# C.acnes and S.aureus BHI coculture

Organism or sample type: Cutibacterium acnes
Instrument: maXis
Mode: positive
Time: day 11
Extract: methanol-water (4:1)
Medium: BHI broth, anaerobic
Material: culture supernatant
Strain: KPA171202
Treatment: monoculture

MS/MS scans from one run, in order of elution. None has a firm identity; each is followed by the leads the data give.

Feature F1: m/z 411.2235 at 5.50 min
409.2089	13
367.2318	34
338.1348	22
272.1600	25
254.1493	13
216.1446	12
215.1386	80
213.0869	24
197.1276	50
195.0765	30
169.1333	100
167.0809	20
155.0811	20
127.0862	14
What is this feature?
Ranked ion formulas (unconfirmed): C19H31N4O6+, score 0.22. Small ions: 169.1333 C9H17N2O+, 167.0809 C8H11N2O2+, 155.0811 C7H11N2O2+, 127.0862 C6H11N2O+.

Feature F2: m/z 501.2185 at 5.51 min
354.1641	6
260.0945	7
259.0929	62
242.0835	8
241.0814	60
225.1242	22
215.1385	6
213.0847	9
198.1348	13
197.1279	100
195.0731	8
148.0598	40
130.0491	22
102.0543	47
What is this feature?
Likely formula C21H32N4O10 ([M+H]+, ion C21H33N4O10+). Likely class: Polypeptides.
Peak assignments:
- 102.0543 = C4H8NO2+
- 130.0491 = C5H8NO3+
- 148.0598 = C5H10NO4+
- 197.1279 = C10H17N2O2+
- 215.1385 = C10H19N2O3+
- 241.0814 = C10H13N2O5+
- 259.0929 = C10H15N2O6+
- 354.1641 = C16H24N3O6+
Candidates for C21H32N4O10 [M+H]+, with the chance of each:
- CC(C)CC(NC(=O)C1CCC(=O)N1)C(=O)NC(CCC(=O)O)C(=O)NC(CCC(=O)O)C(=O)O (in silico), p=0.08
- CCC(C)C(NC(=O)C1CCC(=O)N1)C(=O)NC(CCC(=O)O)C(=O)NC(CCC(=O)O)C(=O)O (in silico), p=0.07
- not listed, p=0.85

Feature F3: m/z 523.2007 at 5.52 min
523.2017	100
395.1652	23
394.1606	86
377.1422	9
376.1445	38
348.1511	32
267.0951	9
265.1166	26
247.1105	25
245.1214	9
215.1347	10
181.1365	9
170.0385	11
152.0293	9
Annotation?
Likely formula C21H32N4O10 ([M+Na]+, ion C21H32N4NaO10+). Likely class: Polypeptides. Another ion of the same compound would help confirm this.
Peak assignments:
- 245.1214 = C7H18N4NaO4+
- 247.1105 = C18H15O+
- 265.1166 = C13H17N2O4+
- 267.0951 = C10H16N2NaO5+
- 348.1511 = C15H23N3NaO5+
- 377.1422 = C15H22N4NaO6+
- 394.1606 = C18H24N3O7+
- 523.2017 = C21H32N4NaO10+ (precursor)
